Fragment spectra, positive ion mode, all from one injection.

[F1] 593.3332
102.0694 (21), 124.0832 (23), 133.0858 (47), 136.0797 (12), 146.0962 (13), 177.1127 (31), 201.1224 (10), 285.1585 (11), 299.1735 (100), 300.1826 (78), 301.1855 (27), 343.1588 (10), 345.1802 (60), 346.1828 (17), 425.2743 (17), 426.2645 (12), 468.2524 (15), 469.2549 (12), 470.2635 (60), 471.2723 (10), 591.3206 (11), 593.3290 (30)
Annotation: Ion C33H45N4O6+, likely [M+H]+ of C33H44N4O6; structure open. Retention 345 s.
Annotated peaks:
m/z 146.0962 C10H12N+
m/z 201.1224 C9H17N2O3+
m/z 300.1826 C15H26NO5+
m/z 469.2549 C28H37O6+
m/z 593.3290 precursor
Structure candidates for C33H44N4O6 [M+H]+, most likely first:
Urobilinogen, CCC1=C(C)C(Cc2[nH]c(Cc3[nH]c(CC4NC(=O)C(C)=C4CC)c(C)c3CCC(=O)O)c(CCC(=O)O)c2C)NC1=O 0.52
CCC=C(C)C(Cc1[nH]c(C=C2N=C(CC3NC(=O)C(C)=C3CC)C(C)=C2CCC(=O)O)c(CCC(=O)O)c1C)NC=O 0.07
CCC1=C(C)C(Cc2[nH]c(Cc3[nH]c(CC4NC(=O)C(CC)=C4C)c(C)c3CCC(=O)O)c(CCC(=O)O)c2C)NC1=O 0.04
none of these 0.37

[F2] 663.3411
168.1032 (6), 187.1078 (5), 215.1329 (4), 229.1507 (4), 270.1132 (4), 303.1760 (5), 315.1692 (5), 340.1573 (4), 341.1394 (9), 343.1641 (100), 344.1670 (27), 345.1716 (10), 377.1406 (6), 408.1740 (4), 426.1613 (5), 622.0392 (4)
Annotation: Ion C34H48N4NaO8+, likely [2M+Na]+ of C17H24N2O4; structure open. Another ion of the same compound would help confirm this. Retention 306 s.
Annotated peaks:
m/z 168.1032 C9H14NO2+
m/z 229.1507 C9H22N2NaO3+

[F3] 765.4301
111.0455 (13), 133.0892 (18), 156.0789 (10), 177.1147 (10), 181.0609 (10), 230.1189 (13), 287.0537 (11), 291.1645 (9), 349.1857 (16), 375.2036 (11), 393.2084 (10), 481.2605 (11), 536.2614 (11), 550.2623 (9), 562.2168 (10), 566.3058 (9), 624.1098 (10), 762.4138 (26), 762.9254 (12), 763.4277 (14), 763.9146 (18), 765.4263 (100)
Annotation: Best ion formula, uncertain: C37H65O16+. A better scan would help confirm this. Retention 310 s.

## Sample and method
Species: Homo sapiens
Mass spectrometer: maXis
Study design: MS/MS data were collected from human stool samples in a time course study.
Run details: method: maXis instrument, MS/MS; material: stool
Data set: Human Stool Study from Human Stool
